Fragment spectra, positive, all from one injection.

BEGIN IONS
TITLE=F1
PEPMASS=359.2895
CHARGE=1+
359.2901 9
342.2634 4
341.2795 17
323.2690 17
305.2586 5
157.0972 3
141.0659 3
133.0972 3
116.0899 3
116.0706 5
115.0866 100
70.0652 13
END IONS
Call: [M+H]+ of C19H38N2O4; probably 3-hydroxytetradecanoyl ornithine, CCCCCCCCCCCC(O)CC(=O)NC(CCCN)C(=O)O or a near isomer. Class: Carboxylic acids and derivatives. (p = 0.72). Eluted at 9.4 min.
Possible structures for C19H38N2O4 [M+H]+ (probability): 72% 3-hydroxytetradecanoyl ornithine, CCCCCCCCCCCC(O)CC(=O)NC(CCCN)C(=O)O | 28% other
Annotated peaks: 70.0652: C4H8N+ | 115.0866: C5H11N2O+ | 116.0706: C5H10NO2+ | 305.2586: C19H33N2O+ loss of 3 H2O | 323.2690: C19H35N2O2+ loss of 2 H2O | 341.2795: C19H37N2O3+ loss of H2O | 342.2634: C19H36NO4+ loss of NH3 | 359.2901: C19H39N2O4+ (precursor)

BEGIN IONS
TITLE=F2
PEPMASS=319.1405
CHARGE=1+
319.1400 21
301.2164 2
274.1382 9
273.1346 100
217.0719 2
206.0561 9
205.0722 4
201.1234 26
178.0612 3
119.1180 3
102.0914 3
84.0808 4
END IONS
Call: Likely formula C15H18N4O4 ([M+H]+, ion C15H19N4O4+). Class: Carboxylic acids and derivatives. (p = 0.87). Eluted at 9.4 min.
Annotated peaks: 205.0722: C9H9N4O2+ | 206.0561: C9H8N3O3+ | 273.1346: C14H17N4O2+ loss of CH2O2 | 319.1400: C15H19N4O4+ (precursor)

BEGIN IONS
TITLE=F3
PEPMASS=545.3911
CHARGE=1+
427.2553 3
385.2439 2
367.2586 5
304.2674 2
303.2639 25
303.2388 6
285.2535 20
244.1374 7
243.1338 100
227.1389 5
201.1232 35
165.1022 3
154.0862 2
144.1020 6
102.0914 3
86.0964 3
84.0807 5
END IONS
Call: Tentative formulas, best first: C27H53N4O7+, score 0.57. Under C27H53N4O7+: fragment formulas: 367.2586 C20H35N2O4+, 303.2639 C16H35N2O3+, 303.2388 C14H31N4O3+, 285.2535 C16H33N2O2+, 243.1338 C11H19N2O4+, 227.1389 C11H19N2O3+, 201.1232 C9H17N2O3+, 144.1020 C7H14NO2+, 84.0807 C5H10N+. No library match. Eluted at 9.2 min.

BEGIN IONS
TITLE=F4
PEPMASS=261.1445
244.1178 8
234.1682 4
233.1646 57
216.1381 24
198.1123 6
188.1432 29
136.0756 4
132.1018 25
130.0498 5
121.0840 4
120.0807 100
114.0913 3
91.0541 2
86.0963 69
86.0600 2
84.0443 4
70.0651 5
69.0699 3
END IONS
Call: Likely formula C11H20N2O5 ([M+H]+, ion C11H21N2O5+). Class: Carboxylic acids and derivatives. (p = 0.83). Eluted at 9.2 min.
Possible structures for C11H20N2O5 [M+H]+ (probability): 20% gamma-Glu-Ile, CCC(C)C(NC(=O)CCC(N)C(=O)O)C(=O)O | 10% gamma-Glutamylleucine, CC(C)CC(NC(=O)CCC(N)C(=O)O)C(=O)O | 5% 2-[[(4S)-4-amino-4-carboxybutanoyl]amino]hexanoic acid, CCCCC(NC(=O)CCC(N)C(=O)O)C(=O)O | 65% other
Annotated peaks: 70.0651: C4H8N+ | 86.0963: C5H12N+ | 120.0807: C8H10N+ | 130.0498: C5H8NO3+ | 132.1018: C6H14NO2+ | 198.1123: C10H16NO3+ loss of CH5NO2 | 244.1178: C11H18NO5+ loss of NH3

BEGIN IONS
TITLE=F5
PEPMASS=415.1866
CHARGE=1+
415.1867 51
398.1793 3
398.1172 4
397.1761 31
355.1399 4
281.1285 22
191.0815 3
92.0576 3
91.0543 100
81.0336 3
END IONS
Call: [M+H]+ of C22H26N2O6; a weak lead is Cc1cc2c(cc1C)n(CC(O)C(O)C(O)CO)c(=O)c(=O)n2Cc1ccccc1 or something close to it. (p = 0.50). Eluted at 9.3 min.
Possible structures for C22H26N2O6 [M+H]+ (probability): 22% Cc1cc2c(cc1C)n(CC(O)C(O)C(O)CO)c(=O)c(=O)n2Cc1ccccc1 | 78% other
Annotated peaks: 91.0543: C7H7+ | 281.1285: C17H17N2O2+ | 397.1761: C22H25N2O5+ loss of H2O | 415.1867: C22H27N2O6+ (precursor)

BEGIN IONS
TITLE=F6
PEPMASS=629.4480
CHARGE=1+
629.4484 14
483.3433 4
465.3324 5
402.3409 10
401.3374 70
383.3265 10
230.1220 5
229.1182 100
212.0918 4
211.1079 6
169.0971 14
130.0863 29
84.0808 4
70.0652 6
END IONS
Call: Low-mass fragments fit 169.0971 C8H13N2O2+, 130.0863 C6H12NO2+, 70.0652 C4H8N+. Tentative formulas, best first: C32H61N4O8+, score 0.30. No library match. Eluted at 9.2 min.

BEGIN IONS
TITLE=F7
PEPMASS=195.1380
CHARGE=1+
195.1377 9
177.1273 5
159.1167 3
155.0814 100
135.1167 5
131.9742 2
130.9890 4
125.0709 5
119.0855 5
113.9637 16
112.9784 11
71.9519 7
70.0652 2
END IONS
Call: Likely formula C12H18O2 ([M+H]+, ion C12H19O2+). Much of the strong signal is not assigned to this ion. Eluted at 9.3 min.

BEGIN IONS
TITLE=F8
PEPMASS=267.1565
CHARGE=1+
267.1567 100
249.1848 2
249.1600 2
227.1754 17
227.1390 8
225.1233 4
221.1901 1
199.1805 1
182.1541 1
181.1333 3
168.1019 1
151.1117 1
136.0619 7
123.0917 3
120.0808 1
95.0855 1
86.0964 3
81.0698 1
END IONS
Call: Low-mass fragments fit 136.0619 C5H6N5+, 123.0917 C7H11N2+, 120.0808 C8H10N+, 95.0855 C7H11+, 86.0964 C5H12N+, 81.0698 C6H9+. No formula scored well. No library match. Eluted at 9.3 min.

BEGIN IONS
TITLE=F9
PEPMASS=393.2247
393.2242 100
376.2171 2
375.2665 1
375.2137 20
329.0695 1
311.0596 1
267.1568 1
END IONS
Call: Tentatively 6-keto-PGF1a, CCCCCC(O)C=CC1C(O)CC(O)C1CC(=O)CCCCC(=O)O (C20H34O6, [M+Na]+). (p = 0.61). Eluted at 9.3 min.
Possible structures for C20H34O6 [M+Na]+ (probability): 61% 6-keto-PGF1a, CCCCCC(O)C=CC1C(O)CC(O)C1CC(=O)CCCCC(=O)O | 9% CCCCCC(O)C=CC1OC(C(O)CC=CCCCC(=O)O)CC1O | 5% CC1(O)CC23CC1CCC2C(C)(O)C1CC(O)C(C)(C)C1(O)C(O)C3O | 5% CCCCCC(O)C=CC(O)C1CC(O)C(CC=CCCCC(=O)O)O1 | 20% other
Annotated peaks: 267.1568: C13H24NaO4+ | 375.2137: C20H32NaO5+ loss of H2O | 393.2242: C20H34NaO6+ (precursor)

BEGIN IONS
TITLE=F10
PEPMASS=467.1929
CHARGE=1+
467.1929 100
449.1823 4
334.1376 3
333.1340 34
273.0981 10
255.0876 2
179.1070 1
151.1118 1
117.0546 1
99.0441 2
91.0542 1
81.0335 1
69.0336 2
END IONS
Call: [M+H]+ of C24H26N4O6; a weak lead is Cc1cc2nc3c(=O)n(Cc4ccccc4)c(=O)nc-3n(CC(O)C(O)C(O)CO)c2cc1C or something close to it. (p = 0.51). Eluted at 9.3 min.
Possible structures for C24H26N4O6 [M+H]+ (probability): 41% Cc1cc2nc3c(=O)n(Cc4ccccc4)c(=O)nc-3n(CC(O)C(O)C(O)CO)c2cc1C | 59% other
Annotated peaks: 69.0336: C4H5O+ | 99.0441: C5H7O2+ | 255.0876: C13H11N4O2+ | 273.0981: C13H13N4O3+ | 449.1823: C24H25N4O5+ loss of H2O | 467.1929: C24H27N4O6+ (precursor)

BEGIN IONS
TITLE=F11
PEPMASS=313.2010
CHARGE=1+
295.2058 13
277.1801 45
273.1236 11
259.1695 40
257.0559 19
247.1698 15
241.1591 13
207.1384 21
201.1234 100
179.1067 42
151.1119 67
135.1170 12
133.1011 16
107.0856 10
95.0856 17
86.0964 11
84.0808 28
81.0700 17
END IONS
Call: Precursor loses 2 H2O to 277.1801, 3 H2O to 259.1695. Low-mass fragments fit 151.1119 C10H15O+, 135.1170 C10H15+, 133.1011 C10H13+, 107.0856 C8H11+, 95.0856 C7H11+, 86.0964 C5H12N+, 84.0808 C5H10N+, 81.0700 C6H9+. No formula scored well. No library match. Eluted at 9.4 min.

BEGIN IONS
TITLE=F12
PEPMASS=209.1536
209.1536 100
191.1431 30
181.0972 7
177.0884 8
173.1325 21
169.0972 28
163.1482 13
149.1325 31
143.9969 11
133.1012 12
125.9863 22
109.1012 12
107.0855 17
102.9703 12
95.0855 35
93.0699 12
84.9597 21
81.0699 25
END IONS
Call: Precursor loses H2O to 191.1431, 2 H2O to 173.1325, CH2O2 to 163.1482, C2H4O2 to 149.1325. Low-mass fragments fit 163.1482 C12H19+, 149.1325 C11H17+, 133.1012 C10H13+, 109.1012 C8H13+, 107.0855 C8H11+, 95.0855 C7H11+, 93.0699 C7H9+, 81.0699 C6H9+. No formula scored well. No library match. Eluted at 9.2 min.

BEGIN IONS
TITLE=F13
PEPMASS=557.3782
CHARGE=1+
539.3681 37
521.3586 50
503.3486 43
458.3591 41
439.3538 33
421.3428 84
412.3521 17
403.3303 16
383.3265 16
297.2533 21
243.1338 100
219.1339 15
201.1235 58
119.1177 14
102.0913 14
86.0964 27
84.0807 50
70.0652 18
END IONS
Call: Precursor loses H2O to 539.3681. Tentative formulas, best first: C29H53N2O8+, score 0.52. If right, neutral C29H52N2O8, [M+H]+. Under C29H53N2O8+: fragments: 539.3681 C29H51N2O7+, 521.3586 C29H49N2O6+, 503.3486 C29H47N2O5+, 439.3538 C25H47N2O4+, 421.3428 C25H45N2O3+, 383.3265 C22H43N2O3+, 297.2533 C17H33N2O2+, 243.1338 C11H19N2O4+, 219.1339 C9H19N2O4+, 201.1235 C9H17N2O3+, 119.1177 C5H15N2O+, 102.0913 C5H12NO+, 86.0964 C5H12N+, 84.0807 C5H10N+, 70.0652 C4H8N+. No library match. Eluted at 9.3 min.

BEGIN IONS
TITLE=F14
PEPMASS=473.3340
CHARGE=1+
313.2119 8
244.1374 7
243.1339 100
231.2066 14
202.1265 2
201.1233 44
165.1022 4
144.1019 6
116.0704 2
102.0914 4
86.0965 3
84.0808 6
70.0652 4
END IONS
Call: Low-mass fragments fit 144.1019 C7H14NO2+, 84.0808 C5H10N+. Tentative formulas, best first: C23H45N4O6+, score 0.09. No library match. Eluted at 9.4 min.

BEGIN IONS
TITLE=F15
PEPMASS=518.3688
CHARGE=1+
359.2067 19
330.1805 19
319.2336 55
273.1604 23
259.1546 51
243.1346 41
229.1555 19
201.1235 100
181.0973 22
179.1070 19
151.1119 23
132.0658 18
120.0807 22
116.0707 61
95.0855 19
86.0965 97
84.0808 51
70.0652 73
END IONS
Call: Low-mass fragments fit 151.1119 C10H15O+, 132.0658 C5H10NO3+, 120.0807 C8H10N+, 116.0707 C5H10NO2+, 95.0855 C7H11+, 86.0965 C5H12N+, 84.0808 C5H10N+, 70.0652 C4H8N+. No formula scored well. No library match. Eluted at 9.3 min.

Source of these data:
Organism: Micromonospora chokoriensis
Instrument: Q Exactive
Preparation in this study: Bligh and Dyer liquid-liquid extraction of agar-grown cultures; dried lower layer reconstituted in methanol; LC-MS/MS on Q Exactive.
Sample metadata: medium: A1 agar; extract: Bligh and Dyer extraction, lower layer, methanol reconstituted; method: Q Exactive
Title: Micromonospora DesFerrioxamines
Keywords: Micromonospora, Desferrioxamine, Ferrioxamine
Accession: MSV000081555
